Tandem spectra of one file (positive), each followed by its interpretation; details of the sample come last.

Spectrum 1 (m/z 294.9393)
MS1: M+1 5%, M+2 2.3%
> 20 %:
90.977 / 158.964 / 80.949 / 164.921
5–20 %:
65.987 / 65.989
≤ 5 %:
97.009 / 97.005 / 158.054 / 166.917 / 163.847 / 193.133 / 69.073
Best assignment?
Likely inorganic or metal-containing ion. Estimated probability 0.80. Retention 3.2 min. Collision energy 27.5.

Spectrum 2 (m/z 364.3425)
> 20 %:
306.852 / 89.060 / 151.097 [C6H15O4+] / 164.921 / 90.977 / 117.055 [C5H9O3+] / 133.086 / 57.071 [C4H9+] / 71.086 [C5H11+]
5–20 %:
107.071 [C4H11O3+] / 252.051 / 85.102 [C6H13+] / 101.061 [C5H9O2+] / 158.965 / 149.118 [C7H17O3+] / 251.047 / 90.064 / 97.008
Identity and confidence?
Ion formula probably C20H46NO4+. Estimated probability 0.76. The spectrum may be mixed. Retention 3.2 min. Collision energy 27.5.

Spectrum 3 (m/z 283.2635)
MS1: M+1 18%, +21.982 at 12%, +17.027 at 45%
> 20 %:
164.921 / 283.264 [C18H35O2+ (precursor)] / 95.086 [C7H11+ loss of C11H24O2] / 109.102 [C8H13+ loss of C10H22O2] / 81.071 [C6H9+] / 97.102 [C7H13+ loss of C11H22O2] / 83.086 [C6H11+]
5–20 %:
80.949 / 69.071 [C5H9+] / 67.055 [C5H7+] / 89.060 / 57.071 [C4H9+] / 135.117 [C10H15+ loss of C8H20O2] / 133.086 / 97.008 / 222.880 / 107.086 [C8H11+ loss of C10H24O2] / 137.133 [C10H17+ loss of C8H18O2]
Which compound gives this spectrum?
Ion C18H35O2+, likely [M+H]+ of C18H34O2; structure open. Estimated probability 0.91. Retention 3.2 min. Collision energy 27.5.

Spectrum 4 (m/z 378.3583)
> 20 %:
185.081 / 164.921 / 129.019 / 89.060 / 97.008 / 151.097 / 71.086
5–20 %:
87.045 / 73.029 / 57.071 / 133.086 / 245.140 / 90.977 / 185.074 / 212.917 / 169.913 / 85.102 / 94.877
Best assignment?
Ion formula probably C21H48NO4+. The spectrum may be mixed. Retention 3.2 min. Collision energy 27.5.

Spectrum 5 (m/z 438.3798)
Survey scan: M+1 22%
> 20 %:
133.086 / 89.060 / 239.149 [C10H23O6+ loss of C13H29N]
5–20 %:
164.921 / 177.113 / 107.071 [C4H11O3+] / 151.097 [C6H15O4+] / 80.949 / 149.118 [C7H17O3+] / 90.977 / 195.123 [C8H19O5+] / 97.006 / 376.228 / 97.009 / 71.086 [C5H11+]
≤ 5 %:
390.813 / 216.924 / 351.334
What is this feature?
Ion C23H52NO6+, likely [M+NH4]+ of C23H48O6; structure open. Estimated probability 0.84. Retention 3.2 min. Collision energy 27.5.
Candidates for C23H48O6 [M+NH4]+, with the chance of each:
  0.15 2-[2-[2-[2-(2-tridecoxyethoxy)ethoxy]ethoxy]ethoxy]ethanol, CCCCCCCCCCCCCOCCOCCOCCOCCOCCO
  0.08 CCCCCCCCCCCC(C)OCCOCCOCCOCCOCCO (in silico)
  0.77 none of these

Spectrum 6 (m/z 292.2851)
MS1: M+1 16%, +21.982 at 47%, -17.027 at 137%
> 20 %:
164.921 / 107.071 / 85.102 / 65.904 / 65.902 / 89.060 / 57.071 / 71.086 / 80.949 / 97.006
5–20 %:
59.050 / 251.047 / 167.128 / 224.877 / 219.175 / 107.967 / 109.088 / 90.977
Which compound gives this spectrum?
Ion C16H38NO3+, likely [M+NH4]+ of C16H34O3; structure open. Much of the strong signal is not assigned to this ion. Retention 3.3 min. Collision energy 27.5.

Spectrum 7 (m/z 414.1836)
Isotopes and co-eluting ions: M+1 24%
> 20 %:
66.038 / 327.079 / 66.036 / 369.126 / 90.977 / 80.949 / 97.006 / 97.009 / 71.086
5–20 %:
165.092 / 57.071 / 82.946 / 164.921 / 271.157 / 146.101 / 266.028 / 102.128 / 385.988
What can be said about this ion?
Precursor loses C2H7N to 369.126. By mass alone: 165.092 C10H13O2+, 102.128 C6H16N+, 71.086 C5H11+. No formula scored well. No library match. Retention 3.2 min. Collision energy 27.5.

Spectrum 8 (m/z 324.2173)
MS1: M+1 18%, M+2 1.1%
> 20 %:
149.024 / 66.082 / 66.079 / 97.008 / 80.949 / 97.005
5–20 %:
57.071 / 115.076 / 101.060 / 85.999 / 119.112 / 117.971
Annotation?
Ion C18H30NO4+, likely [M+NH4]+ of C18H26O4; structure open. Much of the strong signal is not assigned to this ion. Retention 3.2 min. Collision energy 27.5.

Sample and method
Organism: Homo sapiens
Instrument: Thermo Q Exactive Orbitrap
Preparation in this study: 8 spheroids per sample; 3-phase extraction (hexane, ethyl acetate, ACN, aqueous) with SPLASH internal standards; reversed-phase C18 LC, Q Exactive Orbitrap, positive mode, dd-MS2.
Material: Adipocyte spheroids
Extract: hexane phase
Treatment: adipogenic differentiation cocktail
Time: day 0
Strain: TERT-hWA
Method: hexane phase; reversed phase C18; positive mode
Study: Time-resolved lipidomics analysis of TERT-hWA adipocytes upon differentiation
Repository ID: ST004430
